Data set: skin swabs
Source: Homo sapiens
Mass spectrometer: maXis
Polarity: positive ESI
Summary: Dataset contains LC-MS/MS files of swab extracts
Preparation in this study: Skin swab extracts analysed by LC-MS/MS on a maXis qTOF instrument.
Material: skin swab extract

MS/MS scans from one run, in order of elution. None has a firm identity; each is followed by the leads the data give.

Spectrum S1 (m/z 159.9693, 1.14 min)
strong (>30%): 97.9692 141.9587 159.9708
Ion formula probably C4H2NO4S+. A better scan would help confirm this. Estimated probability 0.80.
Peak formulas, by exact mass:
- 159.9708 C4H2NO4S+ precursor
- 141.9587 C4NO3S+ (H2O lost)
- 97.9692 C3NOS+ (CH2O3 lost)

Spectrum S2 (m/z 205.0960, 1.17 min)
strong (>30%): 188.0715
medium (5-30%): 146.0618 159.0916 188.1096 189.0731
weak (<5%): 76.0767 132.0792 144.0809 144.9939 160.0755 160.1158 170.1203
[M+H]+ of C11H12N2O2, probably Tryptophan, NC(Cc1c[nH]c2ccccc12)C(=O)O. Estimated probability 0.81.
Peak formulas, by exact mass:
- 188.0715 C11H10NO2+ (NH3 lost)
- 159.0916 C10H11N2+ tryptophan immonium
Possible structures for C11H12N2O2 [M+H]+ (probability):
- 81% Tryptophan, NC(Cc1c[nH]c2ccccc12)C(=O)O
- 19% none of these

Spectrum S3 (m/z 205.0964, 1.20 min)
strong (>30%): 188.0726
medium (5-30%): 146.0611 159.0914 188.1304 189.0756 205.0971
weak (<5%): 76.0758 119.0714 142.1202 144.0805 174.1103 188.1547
[M+H]+ of C11H12N2O2, probably Tryptophan, NC(Cc1c[nH]c2ccccc12)C(=O)O. Likely class: Indoles and derivatives. Estimated probability 0.77.
Peak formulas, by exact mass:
- 205.0971 C11H13N2O2+ precursor
- 188.0726 C11H10NO2+ (NH3 lost)
- 159.0914 C10H11N2+ tryptophan immonium
- 146.0611 C9H8NO+ (C2H5NO lost)
Possible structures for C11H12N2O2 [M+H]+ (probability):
- 77% Tryptophan, NC(Cc1c[nH]c2ccccc12)C(=O)O
- 23% none of these

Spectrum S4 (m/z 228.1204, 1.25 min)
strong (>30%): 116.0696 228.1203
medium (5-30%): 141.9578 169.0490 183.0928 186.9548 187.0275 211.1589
Composition C9H19NNaO4+; not identified further. Another ion of the same compound would help confirm this.

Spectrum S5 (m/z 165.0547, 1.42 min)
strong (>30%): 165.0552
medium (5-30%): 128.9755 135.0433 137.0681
Ion formula probably C9H9O3+. A better scan would help confirm this.

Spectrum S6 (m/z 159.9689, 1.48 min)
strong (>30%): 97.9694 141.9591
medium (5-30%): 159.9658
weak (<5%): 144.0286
Ion formula probably C4H2NO4S+. Estimated probability 0.51.
Peak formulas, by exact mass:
- 141.9591 C4NO3S+ (H2O lost)
- 97.9694 C3NOS+ (CH2O3 lost)

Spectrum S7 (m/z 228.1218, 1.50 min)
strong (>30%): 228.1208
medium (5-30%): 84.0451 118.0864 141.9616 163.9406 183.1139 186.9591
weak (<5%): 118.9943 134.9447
Composition C9H19NNaO4+; not identified further. Another ion of the same compound would help confirm this.

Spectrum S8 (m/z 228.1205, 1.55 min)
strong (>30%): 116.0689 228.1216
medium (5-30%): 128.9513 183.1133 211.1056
C9H19NNaO4+; most likely C9H19NO4 as [M+Na]+. No structure assigned. Another ion of the same compound would help confirm this. Estimated probability 0.90.
Peak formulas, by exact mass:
- 228.1216 C9H19NNaO4+ precursor
- 116.0689 C5H10NO2+

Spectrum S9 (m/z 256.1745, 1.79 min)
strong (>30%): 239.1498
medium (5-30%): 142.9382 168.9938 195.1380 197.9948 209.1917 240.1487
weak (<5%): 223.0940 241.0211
[M+NH4]+ of C10H22O6, probably pentaethylene glycol, OCCOCCOCCOCCOCCO. A better scan would help confirm this. Estimated probability 0.82.
Peak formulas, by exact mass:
- 239.1498 C10H23O6+ (NH3 lost)
Possible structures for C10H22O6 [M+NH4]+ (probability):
- 82% pentaethylene glycol, OCCOCCOCCOCCOCCO
- 18% none of these

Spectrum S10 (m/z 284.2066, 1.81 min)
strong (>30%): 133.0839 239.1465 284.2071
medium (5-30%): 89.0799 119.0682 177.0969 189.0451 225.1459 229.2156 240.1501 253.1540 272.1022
C12H30NO6+; most likely C12H26O6 as [M+NH4]+. No structure assigned. Likely class: Organooxygen compounds. A better scan would help confirm this. Estimated probability 0.86.
Peak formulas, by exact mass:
- 284.2071 C12H30NO6+ precursor
- 239.1465 C10H23O6+ (C2H7N lost)
- 133.0839 C6H13O3+
Possible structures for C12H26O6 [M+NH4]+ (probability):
- 49% 3,6,9,12,15-Pentaoxaheptadecan-1-ol, CCOCCOCCOCCOCCOCCO
- 51% none of these

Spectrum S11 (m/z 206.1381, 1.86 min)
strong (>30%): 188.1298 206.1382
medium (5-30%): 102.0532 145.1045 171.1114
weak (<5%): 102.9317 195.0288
Tentatively Dexpanthenol, CC(C)(CO)C(O)C(=O)NCCCO (C9H19NO4, [M+H]+). Estimated probability 0.52.
Peak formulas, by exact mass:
- 206.1382 C9H20NO4+ precursor
- 188.1298 C9H18NO3+ (H2O lost)
- 102.0532 C4H8NO2+
Possible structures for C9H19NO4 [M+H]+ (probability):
- 52% Dexpanthenol, CC(C)(CO)C(O)C(=O)NCCCO
- 48% none of these

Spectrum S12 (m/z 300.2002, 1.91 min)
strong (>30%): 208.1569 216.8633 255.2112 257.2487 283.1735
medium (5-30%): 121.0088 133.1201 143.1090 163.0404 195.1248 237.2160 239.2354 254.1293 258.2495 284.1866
Composition C12H30NO7+; not identified further. A better scan would help confirm this. Much of the strong signal is not assigned to this ion.

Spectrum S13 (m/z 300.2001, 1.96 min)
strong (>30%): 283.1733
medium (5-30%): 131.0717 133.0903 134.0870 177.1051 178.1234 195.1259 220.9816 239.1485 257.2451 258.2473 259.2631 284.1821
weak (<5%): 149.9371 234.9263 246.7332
Ion formula probably C12H30NO7+. Another ion of the same compound would help confirm this. Estimated probability 0.81.
Peak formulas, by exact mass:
- 283.1733 C12H27O7+ (NH3 lost)
- 239.1485 C10H23O6+ (C2H7NO lost)
- 131.0717 C6H11O3+

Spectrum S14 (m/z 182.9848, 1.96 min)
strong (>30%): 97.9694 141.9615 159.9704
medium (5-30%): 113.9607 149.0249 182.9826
Likely inorganic or metal-containing ion. Estimated probability 0.80.

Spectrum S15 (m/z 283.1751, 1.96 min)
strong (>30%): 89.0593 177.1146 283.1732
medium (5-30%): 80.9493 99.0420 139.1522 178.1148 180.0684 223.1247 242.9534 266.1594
Composition C12H27O7+; not identified further. A better scan would help confirm this. Much of the strong signal is not assigned to this ion.

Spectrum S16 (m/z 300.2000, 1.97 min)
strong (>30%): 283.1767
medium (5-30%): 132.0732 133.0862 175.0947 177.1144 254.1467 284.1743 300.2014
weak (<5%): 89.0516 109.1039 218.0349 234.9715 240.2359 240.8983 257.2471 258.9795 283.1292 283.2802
Ion formula probably C12H30NO7+. Another ion of the same compound would help confirm this. Estimated probability 0.81.
Peak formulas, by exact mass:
- 300.2014 C12H30NO7+ precursor
- 283.1767 C12H27O7+ (NH3 lost)
- 133.0862 C6H13O3+

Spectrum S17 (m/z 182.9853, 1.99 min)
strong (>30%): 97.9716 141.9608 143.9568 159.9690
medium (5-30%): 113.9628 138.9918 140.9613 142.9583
Likely inorganic or metal-containing ion. Estimated probability 0.80.

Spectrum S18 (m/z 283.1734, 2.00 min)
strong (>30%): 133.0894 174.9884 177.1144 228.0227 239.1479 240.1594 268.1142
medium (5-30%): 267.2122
Composition C12H27O7+; not identified further. A better scan would help confirm this. Much of the strong signal is not assigned to this ion.

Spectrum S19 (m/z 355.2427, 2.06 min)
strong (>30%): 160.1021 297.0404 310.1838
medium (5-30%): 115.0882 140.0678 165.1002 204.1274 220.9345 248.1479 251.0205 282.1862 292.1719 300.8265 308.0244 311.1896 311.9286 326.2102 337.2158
Precursor loses C2H7N to 310.1838. Fragments with one fitting formula: 115.0882 C5H11N2O+.

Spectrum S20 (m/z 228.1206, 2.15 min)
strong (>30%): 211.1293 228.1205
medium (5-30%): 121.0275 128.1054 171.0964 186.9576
Composition C9H19NNaO4+; not identified further. Another ion of the same compound would help confirm this.

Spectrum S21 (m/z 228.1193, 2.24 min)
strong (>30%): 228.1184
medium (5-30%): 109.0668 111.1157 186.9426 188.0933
Ion formula probably C9H19NNaO4+. Another ion of the same compound would help confirm this.

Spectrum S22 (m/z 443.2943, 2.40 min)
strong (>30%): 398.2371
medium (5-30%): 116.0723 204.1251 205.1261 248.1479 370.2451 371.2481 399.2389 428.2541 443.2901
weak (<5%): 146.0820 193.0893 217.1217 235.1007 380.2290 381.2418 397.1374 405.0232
Precursor loses C2H7N to 398.2371. Fragments with one fitting formula: 116.0723 C5H10NO2+.

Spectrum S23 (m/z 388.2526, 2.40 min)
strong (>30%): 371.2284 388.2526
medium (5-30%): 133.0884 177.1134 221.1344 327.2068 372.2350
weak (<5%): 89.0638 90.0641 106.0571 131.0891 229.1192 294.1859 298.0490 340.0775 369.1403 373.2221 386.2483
[M+NH4]+ of C16H34O9, probably Octaethylene glycol, OCCOCCOCCOCCOCCOCCOCCOCCO. Likely class: Organooxygen compounds. A better scan would help confirm this. Estimated probability 0.84.
Peak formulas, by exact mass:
- 371.2284 C16H35O9+ (NH3 lost)
- 177.1134 C8H17O4+ (*CCOCCOCCOCCO)
Possible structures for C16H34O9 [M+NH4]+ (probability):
- 84% Octaethylene glycol, OCCOCCOCCOCCOCCOCCOCCOCCO
- 16% none of these

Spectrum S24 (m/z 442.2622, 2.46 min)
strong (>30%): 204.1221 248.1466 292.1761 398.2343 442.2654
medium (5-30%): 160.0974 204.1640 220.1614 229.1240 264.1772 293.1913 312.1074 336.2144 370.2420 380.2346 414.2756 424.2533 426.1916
C19H40NO10+; most likely C19H39NO10 as [M+H]+. No structure assigned. A better scan would help confirm this. Estimated probability 0.75.
Peak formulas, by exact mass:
- 442.2654 C19H40NO10+ precursor
- 424.2533 C19H38NO9+ (H2O lost)
- 398.2343 C17H36NO9+ (C2H4O lost)
- 370.2420 C16H36NO8+ (C3H4O2 lost)
- 292.1761 C13H26NO6+
- 264.1772 C12H26NO5+
- 248.1466 C11H22NO5+
- 229.1240 C15H17O2+
- 204.1221 C9H18NO4+
- 160.0974 C7H14NO3+
Possible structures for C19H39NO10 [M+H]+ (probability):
- 13% O=CN(CCOCCOCCOCCO)CCOCCOCCOCCOCCO (in silico)
- 87% none of these

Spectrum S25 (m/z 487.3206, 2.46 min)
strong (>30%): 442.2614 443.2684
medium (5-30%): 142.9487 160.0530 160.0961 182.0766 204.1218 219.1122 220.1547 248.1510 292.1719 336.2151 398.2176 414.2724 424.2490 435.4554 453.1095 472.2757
Candidate ion formulas, none certain: C25H47N2O5S+ 0.09. Precursor loses C2H7N to 442.2614.
